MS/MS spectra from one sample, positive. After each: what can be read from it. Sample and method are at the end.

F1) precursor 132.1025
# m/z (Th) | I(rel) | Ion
86.0980 | 872 | C5H12N+ (CH2O2 lost)
87.0997 | 100 | 
112.0303 | 61 | 
132.1028 | 1000 | C6H14NO2+ (precursor)
Result: Tentatively Leucine, CC(C)CC(N)C(=O)O or a related isomer (C6H13NO2, [M+H]+). Class: Carboxylic acids and derivatives. A better scan would help confirm this. Confidence 0.60. Elutes at 8.0 min.
Chance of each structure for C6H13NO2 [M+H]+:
Leucine, CC(C)CC(N)C(=O)O (60%)
Isoleucine, CCC(C)C(N)C(=O)O (5%)
none of these (35%)

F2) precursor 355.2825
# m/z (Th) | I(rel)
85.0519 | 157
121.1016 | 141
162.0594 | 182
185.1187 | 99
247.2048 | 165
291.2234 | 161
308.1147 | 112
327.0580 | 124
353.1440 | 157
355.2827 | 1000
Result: Composition C21H39O4+; not identified further. A better scan would help confirm this. Elutes at 9.2 min.

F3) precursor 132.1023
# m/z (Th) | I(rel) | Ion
86.0978 | 749 | C5H12N+ (CH2O2 lost)
132.1024 | 1000 | C6H14NO2+ (precursor)
Result: Tentatively Leucine, CC(C)CC(N)C(=O)O or a related isomer (C6H13NO2, [M+H]+). Class: Carboxylic acids and derivatives. A better scan would help confirm this. Confidence 0.52. Elutes at 10.1 min.
Chance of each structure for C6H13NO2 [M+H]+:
Leucine, CC(C)CC(N)C(=O)O (52%)
Isoleucine, CCC(C)C(N)C(=O)O (8%)
none of these (40%)

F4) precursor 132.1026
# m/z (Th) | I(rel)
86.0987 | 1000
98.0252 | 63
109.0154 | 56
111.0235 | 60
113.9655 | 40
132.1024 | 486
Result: Composition C6H14NO2+; not identified further. A better scan would help confirm this. Elutes at 9.3 min.

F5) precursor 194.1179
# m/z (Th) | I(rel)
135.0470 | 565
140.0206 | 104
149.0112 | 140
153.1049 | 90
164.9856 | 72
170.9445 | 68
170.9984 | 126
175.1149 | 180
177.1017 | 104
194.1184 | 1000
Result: Composition C11H16NO2+; not identified further. A better scan would help confirm this. Much of the strong signal is not assigned to this ion. Elutes at 7.6 min.

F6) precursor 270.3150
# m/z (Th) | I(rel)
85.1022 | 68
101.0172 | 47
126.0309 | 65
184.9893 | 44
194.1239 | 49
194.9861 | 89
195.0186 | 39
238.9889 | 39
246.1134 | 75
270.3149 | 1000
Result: Ion formula probably C18H40N+. Elutes at 8.7 min.

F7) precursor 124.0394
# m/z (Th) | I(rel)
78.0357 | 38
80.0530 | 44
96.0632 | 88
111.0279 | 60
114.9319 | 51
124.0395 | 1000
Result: Ion formula probably C6H6NO2+. A better scan would help confirm this. Elutes at 8.3 min.

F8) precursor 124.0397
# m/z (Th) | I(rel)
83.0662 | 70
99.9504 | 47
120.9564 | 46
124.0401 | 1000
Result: Composition C6H6NO2+; not identified further. A better scan would help confirm this. Elutes at 7.7 min.

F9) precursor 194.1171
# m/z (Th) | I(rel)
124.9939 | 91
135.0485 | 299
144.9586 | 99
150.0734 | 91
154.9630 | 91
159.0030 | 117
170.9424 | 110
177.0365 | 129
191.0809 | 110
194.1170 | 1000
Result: Ion formula probably C11H16NO2+. A better scan would help confirm this. Elutes at 8.7 min.

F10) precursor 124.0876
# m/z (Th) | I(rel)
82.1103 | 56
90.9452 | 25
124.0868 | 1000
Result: Ion formula probably C6H10N3+. A better scan would help confirm this. Elutes at 9.9 min.

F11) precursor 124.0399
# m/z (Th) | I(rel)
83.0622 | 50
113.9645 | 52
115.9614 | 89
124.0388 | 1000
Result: Ion formula probably C6H6NO2+. Elutes at 9.9 min.

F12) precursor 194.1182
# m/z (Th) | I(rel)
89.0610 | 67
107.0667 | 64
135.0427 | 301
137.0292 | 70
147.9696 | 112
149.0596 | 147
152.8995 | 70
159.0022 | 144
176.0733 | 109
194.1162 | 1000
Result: Ion formula probably C11H16NO2+. Elutes at 9.8 min.

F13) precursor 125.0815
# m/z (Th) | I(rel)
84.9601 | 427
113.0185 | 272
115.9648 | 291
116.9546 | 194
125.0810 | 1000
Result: Likely inorganic or metal-containing ion. A better scan would help confirm this. Confidence 0.76. Elutes at 10.0 min.

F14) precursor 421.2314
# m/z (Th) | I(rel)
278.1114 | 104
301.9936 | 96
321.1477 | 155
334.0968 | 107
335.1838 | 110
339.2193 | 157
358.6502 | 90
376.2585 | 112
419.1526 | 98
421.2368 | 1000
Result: Ion formula probably C18H39NaO7P+. A better scan would help confirm this. Elutes at 8.0 min.

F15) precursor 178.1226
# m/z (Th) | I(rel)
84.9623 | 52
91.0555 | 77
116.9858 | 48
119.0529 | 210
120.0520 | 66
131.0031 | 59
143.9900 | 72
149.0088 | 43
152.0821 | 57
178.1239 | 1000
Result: Ion formula probably C11H16NO+. Elutes at 8.2 min.

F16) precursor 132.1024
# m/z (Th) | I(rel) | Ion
86.0978 | 920 | C5H12N+ (CH2O2 lost)
87.0976 | 108 | 
93.0220 | 91 | 
119.0038 | 49 | 
132.1014 | 1000 | C6H14NO2+ (precursor)
Result: Tentatively Leucine, CC(C)CC(N)C(=O)O or a related isomer (C6H13NO2, [M+H]+). Class: Carboxylic acids and derivatives. Confidence 0.60. Elutes at 7.6 min.
Chance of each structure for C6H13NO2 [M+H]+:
Leucine, CC(C)CC(N)C(=O)O (60%)
Isoleucine, CCC(C)C(N)C(=O)O (7%)
none of these (33%)

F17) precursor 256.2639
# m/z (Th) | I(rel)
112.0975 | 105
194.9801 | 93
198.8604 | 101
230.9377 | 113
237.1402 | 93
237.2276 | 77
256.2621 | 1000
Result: Ion formula probably C16H34NO+. A better scan would help confirm this. Elutes at 9.4 min.

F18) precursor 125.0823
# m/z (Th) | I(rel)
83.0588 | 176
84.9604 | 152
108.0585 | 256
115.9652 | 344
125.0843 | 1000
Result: Ion formula probably C5H9N4+. Elutes at 9.3 min.

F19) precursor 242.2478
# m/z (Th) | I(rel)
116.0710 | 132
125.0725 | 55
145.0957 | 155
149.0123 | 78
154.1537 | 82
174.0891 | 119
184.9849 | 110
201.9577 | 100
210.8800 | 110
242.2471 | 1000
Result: Composition C15H32NO+; not identified further. A better scan would help confirm this. Elutes at 10.3 min.

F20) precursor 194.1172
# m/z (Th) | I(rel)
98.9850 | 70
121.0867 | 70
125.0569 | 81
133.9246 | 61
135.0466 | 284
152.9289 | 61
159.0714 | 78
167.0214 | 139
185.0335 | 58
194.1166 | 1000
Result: Composition C11H16NO2+; not identified further. A better scan would help confirm this. Elutes at 8.1 min.

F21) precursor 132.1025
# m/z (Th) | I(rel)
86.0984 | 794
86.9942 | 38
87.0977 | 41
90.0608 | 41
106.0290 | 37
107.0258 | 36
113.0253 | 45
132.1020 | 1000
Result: Composition C6H14NO2+; not identified further. Elutes at 8.6 min.

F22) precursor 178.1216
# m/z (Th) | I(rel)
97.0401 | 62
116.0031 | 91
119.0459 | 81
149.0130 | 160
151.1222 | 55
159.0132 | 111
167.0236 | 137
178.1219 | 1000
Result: Composition C11H16NO+; not identified further. A better scan would help confirm this. Elutes at 7.7 min.

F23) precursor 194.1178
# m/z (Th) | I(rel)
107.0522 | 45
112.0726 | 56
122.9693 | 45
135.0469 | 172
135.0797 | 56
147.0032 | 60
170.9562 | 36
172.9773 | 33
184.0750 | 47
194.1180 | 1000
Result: Composition C11H16NO2+; not identified further. A better scan would help confirm this. Elutes at 9.2 min.

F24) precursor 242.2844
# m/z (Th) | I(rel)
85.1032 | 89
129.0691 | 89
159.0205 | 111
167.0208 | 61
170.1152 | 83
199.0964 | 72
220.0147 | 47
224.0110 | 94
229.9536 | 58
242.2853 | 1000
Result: Ion formula probably C16H36N+. Elutes at 7.8 min.

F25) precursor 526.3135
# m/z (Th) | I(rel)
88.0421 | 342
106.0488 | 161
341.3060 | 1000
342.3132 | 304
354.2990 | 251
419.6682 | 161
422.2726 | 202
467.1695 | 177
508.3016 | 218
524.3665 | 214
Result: Neutral losses: H2O to 508.3016. Candidate ion formulas, none certain: C24H49NO9P+ (score 0.73, explains 65%). Top candidate: [M+H]+ of C24H48NO9P. Under C24H49NO9P+: peaks explained: 508.3016 C24H47NO8P+, 354.2990 C21H40NO3+, 341.3060 C21H41O3+, 106.0488 C3H8NO3+. Elutes at 8.4 min.

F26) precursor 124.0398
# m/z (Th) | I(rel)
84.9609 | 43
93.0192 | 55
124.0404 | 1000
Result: [M+H]+ of C6H5NO2; best candidate, uncertain: nicotinic acid, O=C(O)c1cccnc1. A better scan would help confirm this. Confidence 0.68. Elutes at 8.8 min.
Chance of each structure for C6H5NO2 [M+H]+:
nicotinic acid, O=C(O)c1cccnc1 (68%)
none of these (32%)

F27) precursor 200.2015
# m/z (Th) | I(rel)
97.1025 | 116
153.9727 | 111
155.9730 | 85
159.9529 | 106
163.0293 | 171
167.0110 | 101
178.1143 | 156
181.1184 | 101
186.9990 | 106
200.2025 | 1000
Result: Ion formula probably C12H26NO+. A better scan would help confirm this. Elutes at 8.6 min.

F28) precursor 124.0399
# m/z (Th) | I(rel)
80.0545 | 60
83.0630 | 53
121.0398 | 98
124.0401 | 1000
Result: Composition C6H6NO2+; not identified further. A better scan would help confirm this. Elutes at 9.4 min.

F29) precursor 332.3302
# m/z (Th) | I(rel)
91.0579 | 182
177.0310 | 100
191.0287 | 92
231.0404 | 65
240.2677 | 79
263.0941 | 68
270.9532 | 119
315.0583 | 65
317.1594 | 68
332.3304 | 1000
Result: Ion formula probably C23H42N+. Elutes at 8.4 min.

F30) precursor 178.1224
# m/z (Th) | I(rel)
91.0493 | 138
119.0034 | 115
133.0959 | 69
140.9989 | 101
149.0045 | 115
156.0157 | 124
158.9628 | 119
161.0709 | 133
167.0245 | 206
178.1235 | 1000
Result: Composition C11H16NO+; not identified further. A better scan would help confirm this. Elutes at 8.8 min.

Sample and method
Acquired on: maXis
Run type: blank
Data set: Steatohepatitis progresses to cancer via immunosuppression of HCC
